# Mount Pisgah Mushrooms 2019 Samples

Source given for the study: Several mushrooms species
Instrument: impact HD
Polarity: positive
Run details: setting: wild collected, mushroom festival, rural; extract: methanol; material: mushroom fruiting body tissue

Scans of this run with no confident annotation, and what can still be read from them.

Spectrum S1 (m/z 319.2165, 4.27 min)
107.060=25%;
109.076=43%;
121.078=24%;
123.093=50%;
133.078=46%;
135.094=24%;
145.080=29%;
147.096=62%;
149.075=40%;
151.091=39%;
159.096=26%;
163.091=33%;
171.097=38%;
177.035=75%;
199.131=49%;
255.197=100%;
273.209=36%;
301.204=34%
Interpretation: Fragments with one fitting formula: 109.076 C6H9N2+, 107.060 C6H7N2+. No confident formula. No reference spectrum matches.

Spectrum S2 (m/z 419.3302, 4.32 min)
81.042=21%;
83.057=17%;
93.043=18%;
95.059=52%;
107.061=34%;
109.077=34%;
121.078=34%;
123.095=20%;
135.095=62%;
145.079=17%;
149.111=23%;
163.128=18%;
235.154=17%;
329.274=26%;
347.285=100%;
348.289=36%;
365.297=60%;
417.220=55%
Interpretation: Precursor loses 3 H2O to 365.297. Fragments with one fitting formula: 109.077 C6H9N2+, 107.061 C6H7N2+. No confident formula. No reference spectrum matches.

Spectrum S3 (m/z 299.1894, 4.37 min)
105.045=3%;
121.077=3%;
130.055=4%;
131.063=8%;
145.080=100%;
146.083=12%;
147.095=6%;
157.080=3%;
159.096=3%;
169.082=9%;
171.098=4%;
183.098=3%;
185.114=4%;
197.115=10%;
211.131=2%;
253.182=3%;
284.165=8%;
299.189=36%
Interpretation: Ranked ion formulas (unconfirmed): C14H27N4OS+ 0.14. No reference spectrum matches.

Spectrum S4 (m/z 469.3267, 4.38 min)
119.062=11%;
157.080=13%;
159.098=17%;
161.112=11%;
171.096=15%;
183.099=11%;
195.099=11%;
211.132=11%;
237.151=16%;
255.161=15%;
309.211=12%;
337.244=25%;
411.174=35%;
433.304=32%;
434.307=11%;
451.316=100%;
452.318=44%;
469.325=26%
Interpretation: Precursor loses H2O to 451.316, 2 H2O to 433.304. No confident formula. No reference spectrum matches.

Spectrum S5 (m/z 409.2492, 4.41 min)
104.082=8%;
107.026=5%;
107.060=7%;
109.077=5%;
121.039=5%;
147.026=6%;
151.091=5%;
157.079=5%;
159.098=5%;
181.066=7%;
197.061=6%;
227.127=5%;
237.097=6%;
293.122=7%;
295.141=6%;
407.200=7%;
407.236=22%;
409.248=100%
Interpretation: Best ion formula, uncertain: C25H33N2O3+. This scan alone may not settle the call.

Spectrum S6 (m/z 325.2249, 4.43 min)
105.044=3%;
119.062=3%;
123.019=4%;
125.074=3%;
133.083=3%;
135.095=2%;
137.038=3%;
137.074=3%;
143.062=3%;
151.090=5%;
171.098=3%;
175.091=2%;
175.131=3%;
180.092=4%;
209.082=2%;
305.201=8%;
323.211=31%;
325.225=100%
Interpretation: Fragments with one fitting formula: 123.019 C5H3N2O2+, 105.044 C6H5N2+. No confident formula. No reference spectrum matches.

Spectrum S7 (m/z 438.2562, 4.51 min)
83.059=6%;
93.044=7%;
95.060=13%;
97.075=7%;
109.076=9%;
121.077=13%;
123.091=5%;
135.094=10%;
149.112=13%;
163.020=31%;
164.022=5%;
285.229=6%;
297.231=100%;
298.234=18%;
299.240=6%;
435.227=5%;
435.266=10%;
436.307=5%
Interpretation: Fragments with one fitting formula: 109.076 C6H9N2+, 95.060 C5H7N2+. No confident formula. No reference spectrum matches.

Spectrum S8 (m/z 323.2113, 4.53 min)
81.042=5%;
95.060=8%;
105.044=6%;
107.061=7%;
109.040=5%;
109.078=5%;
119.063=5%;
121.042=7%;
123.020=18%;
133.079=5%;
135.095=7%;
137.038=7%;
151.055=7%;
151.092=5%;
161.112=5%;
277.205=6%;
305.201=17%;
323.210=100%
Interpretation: Precursor loses H2O to 305.201, CH2O2 to 277.205. Fragments with one fitting formula: 151.055 C12H7+, 105.044 C6H5N2+, 95.060 C5H7N2+. No confident formula. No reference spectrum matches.

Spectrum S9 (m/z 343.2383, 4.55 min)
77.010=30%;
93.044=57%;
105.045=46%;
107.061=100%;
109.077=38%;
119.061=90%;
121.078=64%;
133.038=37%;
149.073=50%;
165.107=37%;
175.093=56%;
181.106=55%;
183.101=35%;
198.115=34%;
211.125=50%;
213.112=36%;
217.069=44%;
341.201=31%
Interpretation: Best ion formula, uncertain: C21H31N2O2+. This ion alone may not settle the call.

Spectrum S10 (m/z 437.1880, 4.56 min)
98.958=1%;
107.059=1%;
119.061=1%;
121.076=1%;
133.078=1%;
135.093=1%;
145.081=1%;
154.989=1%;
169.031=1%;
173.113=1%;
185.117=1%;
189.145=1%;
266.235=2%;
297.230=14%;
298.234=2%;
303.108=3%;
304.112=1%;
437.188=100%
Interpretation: Fragments with one fitting formula: 121.076 C7H9N2+. Ranked ion formulas (unconfirmed): C18H34N2O6PS+ 0.10. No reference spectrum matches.

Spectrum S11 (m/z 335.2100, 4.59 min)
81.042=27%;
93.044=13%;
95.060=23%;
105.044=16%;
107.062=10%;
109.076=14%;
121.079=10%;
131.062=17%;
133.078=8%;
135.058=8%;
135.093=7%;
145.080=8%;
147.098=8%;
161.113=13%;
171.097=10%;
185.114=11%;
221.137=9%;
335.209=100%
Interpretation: Fragments with one fitting formula: 109.076 C6H9N2+, 105.044 C6H5N2+, 95.060 C5H7N2+, 93.044 C5H5N2+. No confident formula. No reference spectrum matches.

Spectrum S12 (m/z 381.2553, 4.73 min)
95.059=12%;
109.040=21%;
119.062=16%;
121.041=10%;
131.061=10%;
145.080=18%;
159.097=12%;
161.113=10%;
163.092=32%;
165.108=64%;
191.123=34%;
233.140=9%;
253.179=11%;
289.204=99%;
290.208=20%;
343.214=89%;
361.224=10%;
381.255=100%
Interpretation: Fragments with one fitting formula: 109.040 C5H5N2O+. No confident formula. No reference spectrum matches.

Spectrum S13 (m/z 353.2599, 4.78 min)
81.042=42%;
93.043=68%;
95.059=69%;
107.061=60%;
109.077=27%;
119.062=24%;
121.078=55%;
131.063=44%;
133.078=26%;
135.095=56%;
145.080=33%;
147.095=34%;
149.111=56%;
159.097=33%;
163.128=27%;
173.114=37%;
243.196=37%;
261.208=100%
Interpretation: Fragments with one fitting formula: 107.061 C6H7N2+. No confident formula. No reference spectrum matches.

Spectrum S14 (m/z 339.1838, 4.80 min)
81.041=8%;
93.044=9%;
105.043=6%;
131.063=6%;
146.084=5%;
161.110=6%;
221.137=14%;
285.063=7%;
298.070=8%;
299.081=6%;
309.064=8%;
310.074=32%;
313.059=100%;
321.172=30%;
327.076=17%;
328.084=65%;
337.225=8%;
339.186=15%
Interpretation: Precursor loses H2O to 321.172. Fragments with one fitting formula: 93.044 C5H5N2+. No confident formula. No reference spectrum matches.

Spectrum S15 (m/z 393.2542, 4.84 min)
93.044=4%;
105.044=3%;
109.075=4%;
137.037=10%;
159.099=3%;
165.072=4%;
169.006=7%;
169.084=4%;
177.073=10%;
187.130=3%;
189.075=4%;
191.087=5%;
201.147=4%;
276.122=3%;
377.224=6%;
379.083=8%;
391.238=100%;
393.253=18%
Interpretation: Best ion formula, uncertain: C25H33N2O2+.

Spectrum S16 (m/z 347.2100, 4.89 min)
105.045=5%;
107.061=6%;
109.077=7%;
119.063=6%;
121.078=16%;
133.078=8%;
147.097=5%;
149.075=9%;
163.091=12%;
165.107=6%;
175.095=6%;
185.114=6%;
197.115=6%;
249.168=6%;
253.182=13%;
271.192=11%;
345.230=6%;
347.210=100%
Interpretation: Fragments with one fitting formula: 109.077 C6H9N2+, 105.045 C6H5N2+. No confident formula. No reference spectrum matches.

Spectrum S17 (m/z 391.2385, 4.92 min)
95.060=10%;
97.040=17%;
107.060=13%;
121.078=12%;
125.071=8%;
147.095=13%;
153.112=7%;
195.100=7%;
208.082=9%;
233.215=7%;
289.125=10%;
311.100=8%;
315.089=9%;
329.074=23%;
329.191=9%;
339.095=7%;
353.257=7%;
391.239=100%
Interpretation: Fragments with one fitting formula: 125.071 C6H9N2O+, 107.060 C6H7N2+, 97.040 C4H5N2O+, 95.060 C5H7N2+. No confident formula. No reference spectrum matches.

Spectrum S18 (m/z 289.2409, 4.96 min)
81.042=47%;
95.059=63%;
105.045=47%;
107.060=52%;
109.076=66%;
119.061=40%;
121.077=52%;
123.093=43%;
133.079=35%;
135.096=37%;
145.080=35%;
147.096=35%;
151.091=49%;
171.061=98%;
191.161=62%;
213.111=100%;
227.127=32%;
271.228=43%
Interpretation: No confident formula. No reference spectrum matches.

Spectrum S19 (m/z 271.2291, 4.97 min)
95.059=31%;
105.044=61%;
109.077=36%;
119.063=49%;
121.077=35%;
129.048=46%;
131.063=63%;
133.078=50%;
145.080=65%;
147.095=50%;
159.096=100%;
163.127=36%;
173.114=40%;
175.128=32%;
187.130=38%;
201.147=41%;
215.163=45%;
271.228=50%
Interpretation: No confident formula. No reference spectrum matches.

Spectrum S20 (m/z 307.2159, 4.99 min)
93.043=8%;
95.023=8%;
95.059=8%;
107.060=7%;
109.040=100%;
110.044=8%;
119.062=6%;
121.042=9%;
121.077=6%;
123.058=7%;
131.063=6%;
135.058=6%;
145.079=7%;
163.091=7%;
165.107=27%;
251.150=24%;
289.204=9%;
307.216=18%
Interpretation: Fragments with one fitting formula: 107.060 C6H7N2+. No confident formula. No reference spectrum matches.

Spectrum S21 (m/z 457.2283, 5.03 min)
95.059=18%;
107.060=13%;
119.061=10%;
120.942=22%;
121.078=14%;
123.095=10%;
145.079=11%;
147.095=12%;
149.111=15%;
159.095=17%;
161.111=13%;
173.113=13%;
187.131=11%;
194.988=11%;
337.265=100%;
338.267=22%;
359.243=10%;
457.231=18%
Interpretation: Fragments with one fitting formula: 107.060 C6H7N2+. No confident formula. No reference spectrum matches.

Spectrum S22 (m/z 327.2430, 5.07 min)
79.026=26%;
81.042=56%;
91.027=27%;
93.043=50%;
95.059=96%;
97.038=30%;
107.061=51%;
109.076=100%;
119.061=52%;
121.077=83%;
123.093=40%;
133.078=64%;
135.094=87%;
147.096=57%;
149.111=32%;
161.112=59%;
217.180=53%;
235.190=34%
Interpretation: Fragments with one fitting formula: 109.076 C6H9N2+. No confident formula. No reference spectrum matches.

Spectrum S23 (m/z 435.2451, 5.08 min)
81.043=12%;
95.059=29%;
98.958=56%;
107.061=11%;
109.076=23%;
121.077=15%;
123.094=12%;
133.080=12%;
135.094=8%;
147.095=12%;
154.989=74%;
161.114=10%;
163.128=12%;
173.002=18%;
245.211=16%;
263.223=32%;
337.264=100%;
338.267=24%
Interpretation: Fragments with one fitting formula: 109.076 C6H9N2+. No confident formula. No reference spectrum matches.

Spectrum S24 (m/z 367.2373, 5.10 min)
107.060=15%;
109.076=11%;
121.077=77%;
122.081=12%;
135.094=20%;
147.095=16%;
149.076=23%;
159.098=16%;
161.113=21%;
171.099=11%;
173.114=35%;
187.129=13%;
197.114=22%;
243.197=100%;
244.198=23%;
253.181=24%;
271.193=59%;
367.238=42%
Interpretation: Fragments with one fitting formula: 109.076 C6H9N2+, 107.060 C6H7N2+. No confident formula. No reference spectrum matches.

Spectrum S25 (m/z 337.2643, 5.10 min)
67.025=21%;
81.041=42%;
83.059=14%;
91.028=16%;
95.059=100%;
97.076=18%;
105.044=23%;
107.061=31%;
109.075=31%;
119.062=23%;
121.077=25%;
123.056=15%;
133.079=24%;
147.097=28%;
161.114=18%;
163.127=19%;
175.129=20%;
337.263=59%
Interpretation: Fragments with one fitting formula: 109.075 C6H9N2+, 107.061 C6H7N2+, 97.076 C5H9N2+. No confident formula. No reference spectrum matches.
